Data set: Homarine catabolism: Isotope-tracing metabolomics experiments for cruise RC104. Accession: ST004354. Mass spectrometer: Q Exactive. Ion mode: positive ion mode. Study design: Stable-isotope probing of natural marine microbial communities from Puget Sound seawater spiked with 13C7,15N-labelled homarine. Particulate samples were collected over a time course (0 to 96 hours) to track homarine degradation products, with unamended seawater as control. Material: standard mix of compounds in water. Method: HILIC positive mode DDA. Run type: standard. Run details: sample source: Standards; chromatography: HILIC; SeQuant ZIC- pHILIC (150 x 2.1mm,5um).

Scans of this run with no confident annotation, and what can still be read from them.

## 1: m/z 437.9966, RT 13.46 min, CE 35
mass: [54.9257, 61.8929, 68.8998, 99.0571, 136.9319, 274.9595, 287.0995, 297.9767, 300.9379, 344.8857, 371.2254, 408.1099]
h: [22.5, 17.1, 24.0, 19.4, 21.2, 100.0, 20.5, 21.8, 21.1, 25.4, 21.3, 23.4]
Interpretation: Reads as inorganic or metal-containing ion. Estimated probability 0.65.

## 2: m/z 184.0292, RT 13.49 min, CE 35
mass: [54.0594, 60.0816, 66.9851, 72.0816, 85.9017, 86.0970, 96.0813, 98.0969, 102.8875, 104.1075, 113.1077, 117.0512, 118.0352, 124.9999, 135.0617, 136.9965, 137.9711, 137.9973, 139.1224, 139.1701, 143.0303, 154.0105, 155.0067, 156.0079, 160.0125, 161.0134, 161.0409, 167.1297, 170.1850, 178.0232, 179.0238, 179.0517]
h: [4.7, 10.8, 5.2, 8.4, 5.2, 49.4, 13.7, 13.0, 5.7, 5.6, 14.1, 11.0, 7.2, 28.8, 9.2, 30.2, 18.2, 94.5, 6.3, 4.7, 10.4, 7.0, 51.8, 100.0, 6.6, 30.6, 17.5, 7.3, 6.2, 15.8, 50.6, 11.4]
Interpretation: Likely iron adduct ion: FeC6H12N2O+. Estimated probability 0.80. The spectrum may be mixed.

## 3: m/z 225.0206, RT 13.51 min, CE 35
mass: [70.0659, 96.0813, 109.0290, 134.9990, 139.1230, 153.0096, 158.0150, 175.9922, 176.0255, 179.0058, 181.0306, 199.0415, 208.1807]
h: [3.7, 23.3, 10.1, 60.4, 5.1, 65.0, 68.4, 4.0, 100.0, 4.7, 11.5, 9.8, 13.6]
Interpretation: Losses from the precursor: CO2 to 181.0306. Small ions: 109.0290 C6H5O2+. No confident formula. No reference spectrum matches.

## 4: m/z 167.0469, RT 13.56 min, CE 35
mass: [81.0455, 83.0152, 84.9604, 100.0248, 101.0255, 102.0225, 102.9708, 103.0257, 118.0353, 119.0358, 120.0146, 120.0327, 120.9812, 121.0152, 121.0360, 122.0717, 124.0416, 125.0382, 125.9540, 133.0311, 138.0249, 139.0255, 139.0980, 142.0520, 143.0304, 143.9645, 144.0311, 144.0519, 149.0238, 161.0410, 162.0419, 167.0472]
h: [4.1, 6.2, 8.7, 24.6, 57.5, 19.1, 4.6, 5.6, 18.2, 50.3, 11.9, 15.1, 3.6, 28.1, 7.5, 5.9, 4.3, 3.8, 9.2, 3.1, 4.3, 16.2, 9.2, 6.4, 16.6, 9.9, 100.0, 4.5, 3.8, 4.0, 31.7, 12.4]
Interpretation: No confident formula. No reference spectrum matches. The spectrum may be mixed.

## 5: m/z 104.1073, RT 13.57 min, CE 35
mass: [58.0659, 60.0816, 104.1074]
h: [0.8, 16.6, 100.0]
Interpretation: [M]+ of C5H14NO; probably Choline, C[N+](C)(C)CCO or a near isomer. Class: Organonitrogen compounds. Estimated probability 0.78.
Candidates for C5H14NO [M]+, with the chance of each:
  Choline, C[N+](C)(C)CCO (41%)
  none of these (59%)

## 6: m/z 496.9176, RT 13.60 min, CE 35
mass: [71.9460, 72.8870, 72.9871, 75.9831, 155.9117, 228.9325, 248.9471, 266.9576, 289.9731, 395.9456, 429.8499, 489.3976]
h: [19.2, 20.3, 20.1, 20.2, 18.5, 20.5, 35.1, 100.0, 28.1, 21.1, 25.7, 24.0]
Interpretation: Reads as inorganic or metal-containing ion. Estimated probability 0.65.

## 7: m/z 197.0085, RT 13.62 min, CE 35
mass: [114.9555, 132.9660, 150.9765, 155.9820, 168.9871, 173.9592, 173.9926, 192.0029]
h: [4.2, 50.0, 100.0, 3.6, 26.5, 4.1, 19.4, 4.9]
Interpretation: Reads as inorganic or metal-containing ion. Estimated probability 0.80.

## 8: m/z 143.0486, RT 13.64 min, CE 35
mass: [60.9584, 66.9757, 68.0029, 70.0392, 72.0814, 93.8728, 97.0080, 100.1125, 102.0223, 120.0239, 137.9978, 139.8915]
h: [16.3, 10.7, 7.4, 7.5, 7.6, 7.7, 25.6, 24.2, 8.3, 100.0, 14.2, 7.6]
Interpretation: No confident formula. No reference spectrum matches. The spectrum may be mixed.

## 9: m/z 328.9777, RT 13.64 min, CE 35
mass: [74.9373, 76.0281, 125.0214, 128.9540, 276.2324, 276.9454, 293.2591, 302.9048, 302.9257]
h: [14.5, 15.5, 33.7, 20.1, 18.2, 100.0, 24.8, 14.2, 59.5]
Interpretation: Reads as inorganic or metal-containing ion. Estimated probability 0.80.

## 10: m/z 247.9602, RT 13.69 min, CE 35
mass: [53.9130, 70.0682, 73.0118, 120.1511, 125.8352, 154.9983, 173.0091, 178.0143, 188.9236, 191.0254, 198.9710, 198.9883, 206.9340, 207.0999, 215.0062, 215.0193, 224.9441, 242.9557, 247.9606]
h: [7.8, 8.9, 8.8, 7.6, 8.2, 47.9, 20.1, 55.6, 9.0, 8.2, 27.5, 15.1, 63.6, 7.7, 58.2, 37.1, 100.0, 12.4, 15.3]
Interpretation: Reads as inorganic or metal-containing ion. A better scan would help confirm this. Estimated probability 0.78.

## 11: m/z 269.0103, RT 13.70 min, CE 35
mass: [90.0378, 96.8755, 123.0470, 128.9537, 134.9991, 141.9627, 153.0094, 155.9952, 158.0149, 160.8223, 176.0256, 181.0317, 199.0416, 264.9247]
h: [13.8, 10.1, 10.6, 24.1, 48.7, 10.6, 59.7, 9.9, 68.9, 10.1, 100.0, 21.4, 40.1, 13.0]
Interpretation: Reads as metal adduct ion. Estimated probability 0.51.

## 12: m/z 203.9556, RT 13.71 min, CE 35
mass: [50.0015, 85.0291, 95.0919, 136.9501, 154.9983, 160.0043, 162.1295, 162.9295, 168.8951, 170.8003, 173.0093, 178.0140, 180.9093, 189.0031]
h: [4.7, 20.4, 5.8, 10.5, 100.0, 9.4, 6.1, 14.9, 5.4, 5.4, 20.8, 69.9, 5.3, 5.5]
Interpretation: Reads as inorganic or metal-containing ion. A better scan would help confirm this. Estimated probability 0.78. The spectrum may be mixed.

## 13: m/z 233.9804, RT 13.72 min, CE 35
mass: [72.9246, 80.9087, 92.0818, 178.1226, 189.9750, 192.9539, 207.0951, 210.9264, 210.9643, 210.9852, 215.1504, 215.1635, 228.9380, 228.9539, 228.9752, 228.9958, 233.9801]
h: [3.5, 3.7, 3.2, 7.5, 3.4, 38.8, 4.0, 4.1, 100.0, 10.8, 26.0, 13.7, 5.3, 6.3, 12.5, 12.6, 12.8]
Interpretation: Reads as inorganic or metal-containing ion. Estimated probability 0.80.

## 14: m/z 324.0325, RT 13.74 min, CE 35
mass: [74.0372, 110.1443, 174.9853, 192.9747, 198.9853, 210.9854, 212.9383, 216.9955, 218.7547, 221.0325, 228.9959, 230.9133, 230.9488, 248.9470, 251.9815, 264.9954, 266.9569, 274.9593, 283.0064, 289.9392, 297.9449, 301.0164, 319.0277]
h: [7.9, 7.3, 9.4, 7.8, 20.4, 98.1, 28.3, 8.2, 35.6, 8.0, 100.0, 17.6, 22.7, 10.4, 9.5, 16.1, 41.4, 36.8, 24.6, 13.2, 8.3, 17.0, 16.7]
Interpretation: Reads as inorganic or metal-containing ion. Estimated probability 0.65.

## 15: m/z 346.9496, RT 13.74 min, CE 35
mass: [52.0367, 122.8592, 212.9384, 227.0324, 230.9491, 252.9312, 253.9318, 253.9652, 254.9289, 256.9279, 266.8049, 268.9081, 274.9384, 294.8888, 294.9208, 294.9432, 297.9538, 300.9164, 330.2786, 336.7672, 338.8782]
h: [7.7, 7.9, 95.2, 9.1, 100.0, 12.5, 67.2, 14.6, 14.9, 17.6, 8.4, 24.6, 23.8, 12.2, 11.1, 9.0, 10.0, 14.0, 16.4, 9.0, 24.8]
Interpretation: Reads as inorganic or metal-containing ion. Estimated probability 0.80.
